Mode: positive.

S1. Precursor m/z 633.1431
strong (>30%): 471.090 [C21H20NaO11+] 633.143 [C27H30NaO16+ (precursor)]
medium (5-30%): 185.042 [C6H10NaO5+] 309.038 [C15H10NaO6+]
-> [M+Na]+ of C27H30O16; probably kaempferol 3,7-di-O-glucoside, O=c1c(OC2OC(CO)C(O)C(O)C2O)c(-c2ccc(O)cc2)oc2cc(OC3OC(CO)C(O)C(O)C3O)cc(O)c12 or a near isomer. Class: Flavonoids. It comes off at 3.6 min.
Structure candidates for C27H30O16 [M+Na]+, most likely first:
  kaempferol 3,7-di-O-glucoside, O=c1c(OC2OC(CO)C(O)C(O)C2O)c(-c2ccc(O)cc2)oc2cc(OC3OC(CO)C(O)C(O)C3O)cc(O)c12 (0.15)
  Cyanidin-3,5-di-O-glucoside, [O-]c1cc(-c2[o+]c3cc(O)cc(OC4OC(CO)C(O)C(O)C4O)c3cc2OC2OC(CO)C(O)C(O)C2O)ccc1O (0.10)
  not listed (0.75)

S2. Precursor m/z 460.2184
strong (>30%): 298.165 [C15H24NO5+] 460.218 [C21H34NO10+ (precursor)]
medium (5-30%): 83.050 [C5H7O+] 138.092 [C8H12NO+] 238.144 [C13H20NO3+] 400.196 [C19H30NO8+ (loss of C2H4O2)]
weak (<5%): 55.055 69.034 85.029 [C4H5O2+] 94.066 97.029 120.081 [C8H10N+] 122.097 127.039 156.102 [C8H14NO2+] 194.118 [C11H16NO2+] 198.113 [C10H16NO3+] 216.123 [C10H18NO4+] 256.155 [C13H22NO4+] 300.144 317.107 418.204
-> Likely formula C21H33NO10 ([M+H]+, ion C21H34NO10+). It comes off at 3.5 min.

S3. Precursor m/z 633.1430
strong (>30%): 471.091 [C21H20NaO11+] 633.143 [C27H30NaO16+ (precursor)]
medium (5-30%): 185.043 [C6H10NaO5+] 309.038 [C15H10NaO6+] 334.330 334.391 422.315 595.038
weak (<5%): 54.013 82.910 112.087 341.067 [C18H13O7+] 382.695 471.023
-> Tentatively Luteolin-7,3'-di-O-glucoside, O=c1cc(-c2ccc(O)c(OC3OC(CO)C(O)C(O)C3O)c2)oc2cc(OC3OC(CO)C(O)C(O)C3O)cc(O)c12 or a related isomer (C27H30O16, [M+Na]+). Class: Flavonoids. A better scan would help confirm this. It comes off at 3.7 min.

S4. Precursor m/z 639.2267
strong (>30%): 639.227 [C28H40NaO15+ (precursor)]
medium (5-30%): 87.106 95.131 250.081 [C11H15NaO5+•] 251.090 [C11H16NaO5+] 274.941 390.702 429.154 [C21H26NaO8+]
-> Tentative composition C28H40NaO15+. Another ion of the same compound would help confirm this. It comes off at 3.6 min.

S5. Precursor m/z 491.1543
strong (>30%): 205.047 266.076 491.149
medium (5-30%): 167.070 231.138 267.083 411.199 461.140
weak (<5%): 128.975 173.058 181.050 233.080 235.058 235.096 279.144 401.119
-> Formula candidates: C23H24N4NaO7+ (84% of fragment height). It comes off at 4.0 min.

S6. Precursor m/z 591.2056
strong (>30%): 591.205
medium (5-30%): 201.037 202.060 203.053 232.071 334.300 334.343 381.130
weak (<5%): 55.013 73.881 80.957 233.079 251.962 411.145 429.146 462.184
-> The ion is C27H36NaO13+. It comes off at 4.0 min.

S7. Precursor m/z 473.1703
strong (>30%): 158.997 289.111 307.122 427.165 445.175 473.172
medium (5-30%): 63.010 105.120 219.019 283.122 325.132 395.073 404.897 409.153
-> Likely metal adduct ion. It comes off at 4.0 min.

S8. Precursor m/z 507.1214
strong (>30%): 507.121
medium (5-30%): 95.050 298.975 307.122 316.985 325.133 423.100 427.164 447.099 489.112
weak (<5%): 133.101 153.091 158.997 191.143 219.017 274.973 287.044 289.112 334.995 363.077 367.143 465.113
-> Losses from the precursor: H2O to 489.112, C2H4O2 to 447.099, SO3 to 427.164. By mass alone: 133.101 C10H13+, 95.050 C6H7O+. Formula candidates: C18H27N4O9S2+ (100% of fragment height). It comes off at 3.8 min.

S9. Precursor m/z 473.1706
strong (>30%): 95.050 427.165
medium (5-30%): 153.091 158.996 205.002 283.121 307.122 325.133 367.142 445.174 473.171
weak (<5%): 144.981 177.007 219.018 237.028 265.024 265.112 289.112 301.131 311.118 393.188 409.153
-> Losses from the precursor: CH2O2 to 427.165. By mass alone: 95.050 C6H7O+. It comes off at 3.9 min.

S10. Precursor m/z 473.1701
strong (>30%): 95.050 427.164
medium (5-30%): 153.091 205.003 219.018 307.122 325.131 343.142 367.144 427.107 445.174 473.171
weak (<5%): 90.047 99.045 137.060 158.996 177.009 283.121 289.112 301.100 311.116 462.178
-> Losses from the precursor: CH2O2 to 427.164. By mass alone: 95.050 C6H7O+. It comes off at 3.9 min.

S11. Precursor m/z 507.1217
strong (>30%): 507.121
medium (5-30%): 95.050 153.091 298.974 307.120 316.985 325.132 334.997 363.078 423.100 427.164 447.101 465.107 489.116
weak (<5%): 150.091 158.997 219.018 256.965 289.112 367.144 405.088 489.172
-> Losses from the precursor: C2H4O2 to 447.101, SO3 to 427.164. By mass alone: 95.050 C6H7O+. It comes off at 3.9 min.

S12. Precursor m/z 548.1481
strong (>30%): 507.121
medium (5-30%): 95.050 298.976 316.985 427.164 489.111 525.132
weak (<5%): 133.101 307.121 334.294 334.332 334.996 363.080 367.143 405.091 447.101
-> Tentative composition C26H27O13+. The selected precursor is its M+1 isotope peak. It comes off at 3.9 min.

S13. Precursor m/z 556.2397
strong (>30%): 137.060 [C8H9O2+] 179.070 [C10H11O3+]
medium (5-30%): 119.049 [C8H7O+] 131.049 [C9H7O+] 147.044 [C9H7O2+] 149.060 [C9H9O2+] 151.075 [C9H11O2+] 161.060 [C10H9O2+] 163.076 [C10H11O2+] 175.075 [C11H11O2+] 187.075 [C12H11O2+] 189.091 [C12H13O2+] 193.086 [C11H13O3+] 205.086 [C12H13O3+] 217.085 [C13H13O3+] 235.097 [C13H15O4+] 279.101 291.102 [C19H15O3+] 309.113 311.128 323.128 341.138
-> Tentatively COc1cc(C(OC2OC(CO)C(O)C(O)C2O)C(CO)Oc2ccc(C=CCO)cc2OC)ccc1O or a related isomer (C26H34O12, [M+NH4]+). It comes off at 4.0 min.
Structure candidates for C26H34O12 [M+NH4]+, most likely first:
  Citrusin A, COc1cc(C=CCO)ccc1OC(CO)C(O)c1ccc(OC2OC(CO)C(O)C(O)C2O)c(OC)c1 (0.30)
  COc1ccc(C(OC2OC(CO)C(O)C(O)C2O)C(CO)Oc2ccc(C=CCO)cc2OC)cc1O (0.13)
  COc1cc(C(OC2OC(CO)C(O)C(O)C2O)C(CO)Oc2ccc(C=CCO)cc2OC)ccc1O (0.11)
  COc1cc(C(O)C(CO)Oc2ccc(C=CCOC3OC(CO)C(O)C(O)C3O)cc2OC)ccc1O (0.07)
  COc1cc(C(O)C(COC2OC(CO)C(O)C(O)C2O)Oc2ccc(C=CCO)cc2OC)ccc1O (0.07)
  not listed (0.32)

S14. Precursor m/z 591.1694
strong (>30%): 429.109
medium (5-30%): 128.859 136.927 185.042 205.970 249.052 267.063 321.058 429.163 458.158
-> The ion is C26H32NaO14+. It comes off at 3.6 min.

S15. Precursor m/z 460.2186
strong (>30%): 298.165 [C15H24NO5+] 460.218 [C21H34NO10+ (precursor)]
medium (5-30%): 120.081 [C8H10N+] 138.092 [C8H12NO+] 238.145 [C13H20NO3+] 256.154 334.320 334.360
weak (<5%): 50.899 67.047 74.088 82.919 103.093
-> Tentative composition C21H34NO10+. It comes off at 3.6 min.
Structure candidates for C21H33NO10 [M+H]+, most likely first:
  CCN(CC)C(=O)C1OC1C(OC(C)=O)C(OC(C)=O)C1OC(C)(C)OCC1OC(C)=O (0.16)
  not listed (0.84)

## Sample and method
Sample origin: Petasites hybridus
Acquired on: Orbitrap Fusion
Setting: botanical garden, adult live plants
Material: leaf
Dataset: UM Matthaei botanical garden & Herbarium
